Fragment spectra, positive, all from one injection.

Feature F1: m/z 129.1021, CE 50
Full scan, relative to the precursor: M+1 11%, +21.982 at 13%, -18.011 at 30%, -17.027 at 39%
84.081:100 [C5H10N+ (CH3NO lost)] 84.044:18 [C4H6NO+ (C2H7N lost)] 129.102:16 [C6H13N2O+ precursor] 112.112:15 42.013:9
-> Ion C6H13N2O+, likely [M+H]+ of C6H12N2O; structure open. Estimated probability 0.74. tR 6.7 min.
Chance of each structure for C6H12N2O [M+H]+: NC1CCCCNC1=O (13%) | other (87%)

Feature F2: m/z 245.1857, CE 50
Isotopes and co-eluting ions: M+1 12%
86.096:100 [C5H12N+ (C7H13NO3 lost)] 70.065:11 [C4H8N+ (C8H17NO3 lost)] 69.070:5 [C5H9+ (C7H16N2O3 lost)] 181.098:5
-> Tentatively H-Leu-Ile-OH, CCC(C)C(NC(=O)C(N)CC(C)C)C(=O)O or a related isomer (C12H24N2O3, [M+H]+). Likely class: Carboxylic acids and derivatives. Estimated probability 0.58. tR 6.7 min.

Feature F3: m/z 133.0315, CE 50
61.011:100 [C2H5S+ (C3H4O2 lost)] 87.026:98 [C4H7S+ (CH2O2 lost)] 87.100:34 133.031:33 [C5H9O2S+ precursor] 44.979:26 [CHS+ (C4H8O2 lost)] 57.033:12 [C3H5O+ (C2H4OS lost)] 85.011:10 [C4H5S+ (CH4O2 lost)] 58.995:10 [C2H3S+ (C3H6O2 lost)] 85.028:9 [C4H5O2+ (CH4S lost)] 86.096:7 87.094:7
-> Ion C5H9O2S+, likely [M+H]+ of C5H8O2S; structure open. Estimated probability 0.73. The spectrum may be mixed. tR 6.7 min.
Chance of each structure for C5H8O2S [M+H]+: 3-methylsulfanyloxolan-2-one, CSC1CCOC1=O (19%) | other (81%)

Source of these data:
Instrument: Thermo Orbitrap Exploris 240
Sample: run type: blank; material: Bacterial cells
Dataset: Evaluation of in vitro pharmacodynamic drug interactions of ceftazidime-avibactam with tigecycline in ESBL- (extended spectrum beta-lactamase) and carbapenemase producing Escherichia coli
